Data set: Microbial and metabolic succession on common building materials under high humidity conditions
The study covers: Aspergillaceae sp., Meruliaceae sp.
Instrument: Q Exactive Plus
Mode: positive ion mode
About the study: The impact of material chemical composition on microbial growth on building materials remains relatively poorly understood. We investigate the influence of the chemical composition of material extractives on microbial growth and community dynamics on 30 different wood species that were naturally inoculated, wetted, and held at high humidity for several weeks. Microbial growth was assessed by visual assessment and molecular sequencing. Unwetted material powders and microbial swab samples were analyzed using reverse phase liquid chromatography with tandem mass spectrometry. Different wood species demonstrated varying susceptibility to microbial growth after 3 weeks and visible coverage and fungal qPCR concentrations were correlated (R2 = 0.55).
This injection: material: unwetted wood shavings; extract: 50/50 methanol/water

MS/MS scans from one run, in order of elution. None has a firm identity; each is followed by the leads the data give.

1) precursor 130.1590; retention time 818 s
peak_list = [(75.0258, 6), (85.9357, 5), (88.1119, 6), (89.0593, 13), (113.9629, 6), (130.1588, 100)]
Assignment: Neutral losses: C3H6 to 88.1119. The ion is C8H20N+.

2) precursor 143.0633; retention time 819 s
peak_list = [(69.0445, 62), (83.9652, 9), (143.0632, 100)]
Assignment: Likely formula C6H10N2S ([M+H]+, ion C6H11N2S+). A better scan would help confirm this. Confidence 0.82.

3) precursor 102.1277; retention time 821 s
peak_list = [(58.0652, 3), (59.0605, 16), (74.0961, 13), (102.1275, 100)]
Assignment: Neutral losses: C2H4 to 74.0961. Fragments: 74.0961 C4H12N+, 58.0652 C3H8N+. The ion is C6H16N+.

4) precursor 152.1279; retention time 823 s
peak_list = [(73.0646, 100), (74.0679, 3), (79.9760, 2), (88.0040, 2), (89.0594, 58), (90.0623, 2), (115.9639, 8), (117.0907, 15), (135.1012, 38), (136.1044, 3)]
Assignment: Neutral losses: NH3 to 135.1012, H2O + NH3 to 117.0907. Fragment formulas: 135.1012 C6H15O3+, 117.0907 C6H13O2+, 89.0594 C4H9O2+, 73.0646 C4H9O+. [M+NH4]+ of C6H14O3, probably 2-(2-Ethoxyethoxy)ethanol, CCOCCOCCO. Likely class: Organooxygen compounds. Confidence 0.80.
Chance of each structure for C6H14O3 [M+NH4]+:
- 2-(2-Ethoxyethoxy)ethanol, CCOCCOCCO (0.80)
- something else (0.20)

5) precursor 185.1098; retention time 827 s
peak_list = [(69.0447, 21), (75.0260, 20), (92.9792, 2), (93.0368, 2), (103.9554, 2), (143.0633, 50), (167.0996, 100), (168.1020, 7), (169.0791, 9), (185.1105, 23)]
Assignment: Neutral losses: H2O to 167.0996, C3H6 to 143.0633. Low-mass fragments fit 69.0447 C3H5N2+.

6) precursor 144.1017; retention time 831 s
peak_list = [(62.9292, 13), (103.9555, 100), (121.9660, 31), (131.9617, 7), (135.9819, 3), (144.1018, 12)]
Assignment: Ion formula probably C7H14NO2+. Some main peaks are unassigned, so the spectrum may be mixed.

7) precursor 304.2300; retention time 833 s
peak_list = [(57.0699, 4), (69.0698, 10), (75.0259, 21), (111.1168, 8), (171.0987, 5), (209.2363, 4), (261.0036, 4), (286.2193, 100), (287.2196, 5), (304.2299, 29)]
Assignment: Neutral losses: H2O to 286.2193. Ion formula probably C16H34NO2S+. A better scan would help confirm this. Confidence 0.74.
Chance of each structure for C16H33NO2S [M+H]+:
- 4-[[methyl(9-sulfanylnonyl)amino]methyl]oxan-4-ol, CN(CCCCCCCCCS)CC1(O)CCOCC1 (0.23)
- something else (0.77)

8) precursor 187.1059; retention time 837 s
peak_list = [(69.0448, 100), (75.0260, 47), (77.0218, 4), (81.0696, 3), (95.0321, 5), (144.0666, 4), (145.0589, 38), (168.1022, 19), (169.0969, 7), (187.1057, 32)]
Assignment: Neutral losses: C3H6 to 145.0589. Low-mass fragments fit 169.0969 C8H13N2O2+, 69.0448 C3H5N2+.

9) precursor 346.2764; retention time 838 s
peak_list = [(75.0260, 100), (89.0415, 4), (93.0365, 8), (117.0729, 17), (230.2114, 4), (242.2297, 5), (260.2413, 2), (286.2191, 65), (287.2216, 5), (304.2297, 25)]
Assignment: Neutral losses: C3H6 to 304.2297. Formula candidates: C19H40NO2S+ (87% of fragment height). Top candidate: [M+H]+ of C19H39NO2S. Under C19H40NO2S+: fragments: 304.2297 C16H34NO2S+, 286.2191 C16H32NOS+, 230.2114 C13H28NO2+, 117.0729 C6H13S+, 93.0365 C3H9OS+, 75.0260 C3H7S+.

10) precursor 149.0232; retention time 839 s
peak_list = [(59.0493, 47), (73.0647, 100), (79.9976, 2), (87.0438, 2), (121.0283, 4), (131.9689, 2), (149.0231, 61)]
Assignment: The ion is C8H5O3+. A better scan would help confirm this. Some main peaks are unassigned, so the spectrum may be mixed.

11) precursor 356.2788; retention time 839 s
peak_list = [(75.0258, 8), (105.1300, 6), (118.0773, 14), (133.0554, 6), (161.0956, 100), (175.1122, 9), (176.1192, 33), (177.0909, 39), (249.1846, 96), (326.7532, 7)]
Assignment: Fragment formulas: 177.0909 C11H13O2+, 175.1122 C12H15O+, 161.0956 C11H13O+. [M+NH4]+ of C20H34O4; best candidate, uncertain: 1,4-bis(2-tert-butylperoxypropan-2-yl)benzene, CC(C)(C)OOC(C)(C)c1ccc(C(C)(C)OOC(C)(C)C)cc1. Confidence 0.56.
Chance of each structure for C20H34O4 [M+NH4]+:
- 1,4-bis(2-tert-butylperoxypropan-2-yl)benzene, CC(C)(C)OOC(C)(C)c1ccc(C(C)(C)OOC(C)(C)C)cc1 (0.56)
- something else (0.44)

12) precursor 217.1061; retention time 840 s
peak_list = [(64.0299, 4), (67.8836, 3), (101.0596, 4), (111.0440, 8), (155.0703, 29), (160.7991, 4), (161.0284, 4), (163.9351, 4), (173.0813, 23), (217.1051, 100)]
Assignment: Low-mass fragments fit 155.0703 C8H11O3+, 111.0440 C6H7O2+, 101.0596 C5H9O2+. Formula candidates: C10H17O5+ (62% of fragment height). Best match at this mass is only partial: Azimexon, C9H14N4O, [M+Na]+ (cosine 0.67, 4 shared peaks).

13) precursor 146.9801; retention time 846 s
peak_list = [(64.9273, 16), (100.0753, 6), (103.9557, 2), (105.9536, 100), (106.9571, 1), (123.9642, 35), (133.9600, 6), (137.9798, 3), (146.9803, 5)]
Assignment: Likely inorganic or metal-containing ion. A better scan would help confirm this. Confidence 0.78.

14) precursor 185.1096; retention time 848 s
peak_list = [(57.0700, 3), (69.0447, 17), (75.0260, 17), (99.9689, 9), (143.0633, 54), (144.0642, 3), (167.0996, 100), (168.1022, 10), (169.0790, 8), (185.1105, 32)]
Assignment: Neutral losses: H2O to 167.0996, C3H6 to 143.0633. Low-mass fragments fit 69.0447 C3H5N2+.

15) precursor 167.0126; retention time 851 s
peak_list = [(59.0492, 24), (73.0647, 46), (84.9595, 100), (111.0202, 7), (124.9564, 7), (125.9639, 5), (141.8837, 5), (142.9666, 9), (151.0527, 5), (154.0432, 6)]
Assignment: Likely inorganic or metal-containing ion. Confidence 0.80.

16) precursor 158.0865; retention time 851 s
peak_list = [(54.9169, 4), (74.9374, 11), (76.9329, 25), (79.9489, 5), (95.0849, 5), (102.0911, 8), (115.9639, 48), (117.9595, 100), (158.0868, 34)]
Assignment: Low-mass fragments fit 95.0849 C7H11+.

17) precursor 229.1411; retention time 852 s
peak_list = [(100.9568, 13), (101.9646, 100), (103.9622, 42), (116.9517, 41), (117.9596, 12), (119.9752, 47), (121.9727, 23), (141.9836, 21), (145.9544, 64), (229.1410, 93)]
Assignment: Likely inorganic or metal-containing ion. Confidence 0.80.

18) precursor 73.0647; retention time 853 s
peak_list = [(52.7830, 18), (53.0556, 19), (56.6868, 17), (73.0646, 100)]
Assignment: The ion is C4H9O+. A better scan would help confirm this.

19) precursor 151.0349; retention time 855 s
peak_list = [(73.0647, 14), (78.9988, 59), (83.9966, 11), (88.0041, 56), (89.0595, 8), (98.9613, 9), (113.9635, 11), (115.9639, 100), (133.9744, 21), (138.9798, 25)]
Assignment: Not annotated.

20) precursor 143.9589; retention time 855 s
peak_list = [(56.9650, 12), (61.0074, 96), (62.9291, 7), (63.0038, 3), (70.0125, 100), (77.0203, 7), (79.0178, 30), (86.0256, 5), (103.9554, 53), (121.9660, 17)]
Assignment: Likely inorganic or metal-containing ion. A better scan would help confirm this. Confidence 0.78.

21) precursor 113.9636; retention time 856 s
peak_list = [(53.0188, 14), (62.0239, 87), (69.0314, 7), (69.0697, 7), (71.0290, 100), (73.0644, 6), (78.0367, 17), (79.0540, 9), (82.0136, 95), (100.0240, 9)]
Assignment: Unknown.

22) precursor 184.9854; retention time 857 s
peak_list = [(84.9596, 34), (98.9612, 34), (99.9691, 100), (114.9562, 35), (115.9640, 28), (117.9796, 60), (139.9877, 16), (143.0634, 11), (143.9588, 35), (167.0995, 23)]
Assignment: Likely inorganic or metal-containing ion. Confidence 0.80.

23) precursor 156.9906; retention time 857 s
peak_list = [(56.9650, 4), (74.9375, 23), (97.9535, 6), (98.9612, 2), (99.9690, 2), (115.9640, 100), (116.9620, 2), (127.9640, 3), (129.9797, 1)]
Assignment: Likely inorganic or metal-containing ion. Confidence 0.80.

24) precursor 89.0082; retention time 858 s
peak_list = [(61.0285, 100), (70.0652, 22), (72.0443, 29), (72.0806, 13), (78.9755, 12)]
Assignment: Unassigned.

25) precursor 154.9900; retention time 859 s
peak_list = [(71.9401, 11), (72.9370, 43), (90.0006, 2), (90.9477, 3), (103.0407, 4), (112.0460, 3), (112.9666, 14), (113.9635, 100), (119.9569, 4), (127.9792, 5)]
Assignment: Likely inorganic or metal-containing ion. Confidence 0.80.

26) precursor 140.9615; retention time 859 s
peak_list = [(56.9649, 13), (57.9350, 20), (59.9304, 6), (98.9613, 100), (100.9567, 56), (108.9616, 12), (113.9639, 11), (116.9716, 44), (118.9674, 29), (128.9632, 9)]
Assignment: Likely inorganic or metal-containing ion. Confidence 0.80.

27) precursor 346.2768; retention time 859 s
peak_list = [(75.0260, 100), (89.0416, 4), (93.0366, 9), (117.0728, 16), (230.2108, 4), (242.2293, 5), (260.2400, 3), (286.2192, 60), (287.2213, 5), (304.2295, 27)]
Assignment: Neutral losses: C3H6 to 304.2295. Formula candidates: C19H40NO2S+ (84% of fragment height). Top candidate: [M+H]+ of C19H39NO2S. Under C19H40NO2S+: main product ions: 304.2295 C16H34NO2S+, 286.2192 C16H32NOS+, 230.2108 C13H28NO2+, 117.0728 C6H13S+, 93.0366 C3H9OS+, 75.0260 C3H7S+.

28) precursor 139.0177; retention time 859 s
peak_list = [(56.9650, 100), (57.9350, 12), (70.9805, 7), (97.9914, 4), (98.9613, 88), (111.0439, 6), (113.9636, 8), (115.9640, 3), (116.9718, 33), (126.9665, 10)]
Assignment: Likely inorganic or metal-containing ion. Confidence 0.80.

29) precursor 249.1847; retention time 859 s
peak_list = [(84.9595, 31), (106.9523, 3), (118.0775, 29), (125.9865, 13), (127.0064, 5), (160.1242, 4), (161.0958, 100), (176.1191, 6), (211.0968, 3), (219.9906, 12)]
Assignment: Ion formula probably C16H25O2+. May be an in-source fragment. Confidence 0.85.

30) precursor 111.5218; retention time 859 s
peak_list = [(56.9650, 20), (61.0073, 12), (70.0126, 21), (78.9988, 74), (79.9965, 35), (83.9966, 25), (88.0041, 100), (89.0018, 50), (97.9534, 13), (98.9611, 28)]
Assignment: No annotation.

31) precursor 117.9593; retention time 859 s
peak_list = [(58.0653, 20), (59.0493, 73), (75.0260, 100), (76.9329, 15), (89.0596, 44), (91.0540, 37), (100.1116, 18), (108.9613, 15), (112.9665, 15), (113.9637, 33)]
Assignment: No annotation.

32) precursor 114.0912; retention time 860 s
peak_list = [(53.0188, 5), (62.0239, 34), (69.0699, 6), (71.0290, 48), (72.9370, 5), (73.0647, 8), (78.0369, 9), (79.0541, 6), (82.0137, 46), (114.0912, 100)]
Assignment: Neutral losses: H2O + NH3 to 79.0541, CH3NO to 69.0699. Main product ions: 79.0541 C6H7+, 73.0647 C4H9O+, 69.0699 C5H9+. The ion is C6H12NO+. Some main peaks are unassigned, so the spectrum may be mixed.

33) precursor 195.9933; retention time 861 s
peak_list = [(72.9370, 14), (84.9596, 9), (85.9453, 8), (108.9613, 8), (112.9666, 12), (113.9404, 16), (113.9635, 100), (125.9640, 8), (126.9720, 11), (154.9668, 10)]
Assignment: Likely inorganic or metal-containing ion. Confidence 0.80.

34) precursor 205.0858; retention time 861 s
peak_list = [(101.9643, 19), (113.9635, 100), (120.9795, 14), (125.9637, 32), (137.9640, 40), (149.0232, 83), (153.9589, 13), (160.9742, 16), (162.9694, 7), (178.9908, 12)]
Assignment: Neutral losses: C4H8 to 149.0232. Ion formula probably C12H13O3+. Some main peaks are unassigned, so the spectrum may be mixed.
